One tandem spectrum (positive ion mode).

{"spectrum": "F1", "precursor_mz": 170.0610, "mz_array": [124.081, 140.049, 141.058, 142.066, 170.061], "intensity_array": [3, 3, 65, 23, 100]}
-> Best ion formula, uncertain: C11H8NO+. (p = 0.65). RT = 157 s.
Assigned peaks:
- 170.061 = precursor
- 142.066 = C10H8N+ loss of CO
- 141.058 = C10H7N+•

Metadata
Source given for the study: food metagenome
Instrument: maXis
Sample metadata: material: food and beverage; extract: ethanol; method: C18 RP-UHPLC, Bruker maXis Impact Q-TOF, positive mode LC-MS/MS
Study: Global Foodomics dataset 3500
MassIVE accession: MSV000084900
